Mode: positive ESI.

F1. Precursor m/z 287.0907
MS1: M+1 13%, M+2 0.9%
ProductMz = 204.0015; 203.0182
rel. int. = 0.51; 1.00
Ion formula probably C16H15O5+. This scan alone may not settle the call. Much of the strong signal is not assigned to this ion. Elutes at 75.5 min. Collision energy 35.

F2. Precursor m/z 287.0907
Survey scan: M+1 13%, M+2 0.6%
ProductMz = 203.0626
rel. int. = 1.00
Ion formula probably C16H15O5+. This scan alone may not settle the call. Much of the strong signal is not assigned to this ion. Elutes at 75.6 min. Collision energy 35.

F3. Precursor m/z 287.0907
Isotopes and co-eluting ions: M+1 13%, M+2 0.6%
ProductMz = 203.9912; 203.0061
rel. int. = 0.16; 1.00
Ion formula probably C16H15O5+. This scan alone may not settle the call. Much of the strong signal is not assigned to this ion. Elutes at 75.6 min. Collision energy 35.

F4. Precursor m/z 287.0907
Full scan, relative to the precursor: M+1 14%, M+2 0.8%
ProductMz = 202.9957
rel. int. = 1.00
Ion formula probably C16H15O5+. This scan alone may not settle the call. Elutes at 75.6 min. Collision energy 35.

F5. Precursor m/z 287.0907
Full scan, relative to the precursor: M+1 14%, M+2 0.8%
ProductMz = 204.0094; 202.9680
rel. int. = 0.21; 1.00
Ion formula probably C16H15O5+. This scan alone may not settle the call. Much of the strong signal is not assigned to this ion. Elutes at 75.6 min. Collision energy 35.

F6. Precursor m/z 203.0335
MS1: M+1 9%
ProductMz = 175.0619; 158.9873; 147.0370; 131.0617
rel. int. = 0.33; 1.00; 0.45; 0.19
Ion formula probably C11H7O4+. May be an in-source fragment. Much of the strong signal is not assigned to this ion. Elutes at 75.6 min. Collision energy 35.

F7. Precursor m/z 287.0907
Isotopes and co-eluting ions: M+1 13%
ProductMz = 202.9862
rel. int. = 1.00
Ion formula probably C16H15O5+. This scan alone may not settle the call. Much of the strong signal is not assigned to this ion. Elutes at 75.6 min. Collision energy 35.

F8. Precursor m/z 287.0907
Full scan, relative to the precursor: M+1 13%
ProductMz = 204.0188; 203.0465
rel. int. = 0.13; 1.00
Ion formula probably C16H15O5+. This scan alone may not settle the call. Much of the strong signal is not assigned to this ion. Elutes at 75.6 min. Collision energy 35.

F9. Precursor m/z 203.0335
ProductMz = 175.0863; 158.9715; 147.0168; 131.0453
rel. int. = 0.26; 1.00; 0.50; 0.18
Reads as metal adduct ion. (p = 0.51) The spectrum may be mixed. Elutes at 75.6 min. Collision energy 35.

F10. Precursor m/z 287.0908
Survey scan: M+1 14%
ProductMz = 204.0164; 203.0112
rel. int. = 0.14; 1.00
Ion formula probably C16H15O5+. This scan alone may not settle the call. Elutes at 75.6 min. Collision energy 35.

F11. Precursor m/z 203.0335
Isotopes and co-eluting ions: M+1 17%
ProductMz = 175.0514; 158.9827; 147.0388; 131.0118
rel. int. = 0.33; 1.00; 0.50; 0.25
Ion formula probably C11H7O4+. May be an in-source fragment. Much of the strong signal is not assigned to this ion. Elutes at 75.7 min. Collision energy 35.

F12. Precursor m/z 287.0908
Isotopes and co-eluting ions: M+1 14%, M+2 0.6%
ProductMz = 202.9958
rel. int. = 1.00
Ion formula probably C16H15O5+. This scan alone may not settle the call. Elutes at 75.7 min. Collision energy 35.

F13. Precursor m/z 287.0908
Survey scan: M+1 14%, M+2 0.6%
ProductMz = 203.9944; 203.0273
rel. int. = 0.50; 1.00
Ion formula probably C16H15O5+. This scan alone may not settle the call. Much of the strong signal is not assigned to this ion. Elutes at 75.7 min. Collision energy 35.

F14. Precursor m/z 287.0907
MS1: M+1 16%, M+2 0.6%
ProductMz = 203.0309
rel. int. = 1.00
Ion formula probably C16H15O5+. This scan alone may not settle the call. Much of the strong signal is not assigned to this ion. Elutes at 75.7 min. Collision energy 35.

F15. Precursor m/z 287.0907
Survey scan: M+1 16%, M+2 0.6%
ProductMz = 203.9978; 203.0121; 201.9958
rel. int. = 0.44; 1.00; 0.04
Ion formula probably C16H15O5+. Class: Coumarins and derivatives. This scan alone may not settle the call. (p = 0.88). Elutes at 75.7 min. Collision energy 35.
Chance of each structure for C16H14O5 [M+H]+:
  Oxypeucedanin, CC1(C)OC1COc1c2ccoc2cc2oc(=O)ccc12 (0.21)
  Pabulenol, C=C(C)C(O)COc1c2ccoc2cc2oc(=O)ccc12 (0.03)
  other (0.76)

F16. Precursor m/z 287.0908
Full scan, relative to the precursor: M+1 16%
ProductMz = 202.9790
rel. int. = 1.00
Ion formula probably C16H15O5+. This scan alone may not settle the call. Much of the strong signal is not assigned to this ion. Elutes at 75.7 min. Collision energy 35.

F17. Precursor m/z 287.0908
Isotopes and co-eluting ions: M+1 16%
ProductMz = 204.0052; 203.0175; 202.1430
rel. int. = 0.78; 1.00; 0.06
Ion formula probably C16H15O5+. This scan alone may not settle the call. Much of the strong signal is not assigned to this ion. Elutes at 75.7 min. Collision energy 35.

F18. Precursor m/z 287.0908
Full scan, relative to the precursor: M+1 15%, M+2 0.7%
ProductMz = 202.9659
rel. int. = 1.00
Ion formula probably C16H15O5+. This scan alone may not settle the call. Much of the strong signal is not assigned to this ion. Elutes at 75.7 min. Collision energy 35.

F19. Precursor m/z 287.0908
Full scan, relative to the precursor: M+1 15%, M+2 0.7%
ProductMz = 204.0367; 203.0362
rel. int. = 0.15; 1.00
Ion formula probably C16H15O5+. This scan alone may not settle the call. Much of the strong signal is not assigned to this ion. Elutes at 75.8 min. Collision energy 35.

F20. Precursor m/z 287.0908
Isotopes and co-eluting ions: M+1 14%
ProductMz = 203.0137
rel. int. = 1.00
Ion formula probably C16H15O5+. Class: Coumarins and derivatives. This scan alone may not settle the call. (p = 0.88). Elutes at 75.8 min. Collision energy 35.
Chance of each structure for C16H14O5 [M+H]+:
  Oxypeucedanin, CC1(C)OC1COc1c2ccoc2cc2oc(=O)ccc12 (0.21)
  Pabulenol, C=C(C)C(O)COc1c2ccoc2cc2oc(=O)ccc12 (0.03)
  other (0.76)

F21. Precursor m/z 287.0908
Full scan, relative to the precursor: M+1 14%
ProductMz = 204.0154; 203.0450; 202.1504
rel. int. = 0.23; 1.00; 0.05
Ion formula probably C16H15O5+. This scan alone may not settle the call. Much of the strong signal is not assigned to this ion. Elutes at 75.8 min. Collision energy 35.

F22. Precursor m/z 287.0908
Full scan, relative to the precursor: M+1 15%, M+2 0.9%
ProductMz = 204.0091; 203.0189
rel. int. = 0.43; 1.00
Ion formula probably C16H15O5+. This scan alone may not settle the call. Much of the strong signal is not assigned to this ion. Elutes at 75.8 min. Collision energy 35.

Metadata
Listed for the study as a whole: Petroselinum crispum, blank sample
MS platform: LTQ-FT (Thermo Fisher Scientific)
Run details: cultivar: Paramount; tissue: shoot; organism: Petroselinum crispum; treatment: cultivation shelf grown, 34S labeled
Dataset: LC-MS analysis of parsley
Accession: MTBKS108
